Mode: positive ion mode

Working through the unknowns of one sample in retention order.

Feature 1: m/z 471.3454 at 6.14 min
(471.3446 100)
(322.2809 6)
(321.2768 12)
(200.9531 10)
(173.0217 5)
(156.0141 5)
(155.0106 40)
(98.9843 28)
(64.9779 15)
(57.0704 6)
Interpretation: By mass alone: 57.0704 C4H9+. No formula scored well. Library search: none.

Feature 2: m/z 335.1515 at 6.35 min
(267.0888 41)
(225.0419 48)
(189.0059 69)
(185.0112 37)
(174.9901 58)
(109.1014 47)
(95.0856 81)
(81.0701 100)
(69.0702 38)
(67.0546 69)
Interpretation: Mass differences fit C5H8 to 267.0888. By mass alone: 109.1014 C8H13+, 95.0856 C7H11+, 81.0701 C6H9+, 69.0702 C5H9+, 67.0546 C5H7+. No formula scored well. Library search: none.

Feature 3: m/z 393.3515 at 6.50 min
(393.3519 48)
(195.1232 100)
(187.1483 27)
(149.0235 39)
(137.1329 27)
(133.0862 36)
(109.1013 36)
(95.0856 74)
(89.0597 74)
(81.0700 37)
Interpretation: The ion is C29H45+.
Peak formulas, by exact mass: m/z 81.0700 C6H9+; m/z 95.0856 C7H11+; m/z 109.1013 C8H13+; m/z 137.1329 C10H17+; m/z 187.1483 C14H19+; m/z 393.3519 C29H45+ precursor

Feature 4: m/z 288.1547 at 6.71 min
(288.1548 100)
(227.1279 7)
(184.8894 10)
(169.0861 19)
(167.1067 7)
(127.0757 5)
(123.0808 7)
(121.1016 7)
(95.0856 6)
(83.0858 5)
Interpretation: By mass alone: 127.0757 C7H11O2+, 123.0808 C8H11O+, 121.1016 C9H13+, 95.0856 C7H11+, 83.0858 C6H11+. No formula scored well. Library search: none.

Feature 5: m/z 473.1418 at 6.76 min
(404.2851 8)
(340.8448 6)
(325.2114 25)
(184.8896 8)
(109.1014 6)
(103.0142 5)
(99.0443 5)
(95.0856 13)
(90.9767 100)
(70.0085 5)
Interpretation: By mass alone: 109.1014 C8H13+, 99.0443 C5H7O2+, 95.0856 C7H11+. No formula scored well. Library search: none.

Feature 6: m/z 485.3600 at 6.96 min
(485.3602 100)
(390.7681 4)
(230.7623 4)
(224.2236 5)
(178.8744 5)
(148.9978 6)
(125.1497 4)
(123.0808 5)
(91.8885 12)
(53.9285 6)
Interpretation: The ion is C29H50NaO4+. This ion alone may not settle the call.

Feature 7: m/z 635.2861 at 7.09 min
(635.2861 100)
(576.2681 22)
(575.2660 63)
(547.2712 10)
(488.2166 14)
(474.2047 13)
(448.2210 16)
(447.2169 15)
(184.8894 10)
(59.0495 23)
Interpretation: Tentative composition C37H39N4O6+.

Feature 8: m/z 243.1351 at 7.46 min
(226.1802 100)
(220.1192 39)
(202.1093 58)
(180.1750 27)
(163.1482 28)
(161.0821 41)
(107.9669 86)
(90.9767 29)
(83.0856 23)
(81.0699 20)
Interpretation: The ion is C12H15N6+. This ion alone may not settle the call. Some main peaks are unassigned, so the spectrum may be mixed.

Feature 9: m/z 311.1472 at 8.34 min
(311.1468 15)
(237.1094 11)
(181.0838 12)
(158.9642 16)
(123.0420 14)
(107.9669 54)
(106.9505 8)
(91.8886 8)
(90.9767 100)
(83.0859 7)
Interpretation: Tentative composition C14H24NaO6+. This spectrum alone may not be enough to confirm it. Some main peaks are unassigned, so the spectrum may be mixed.
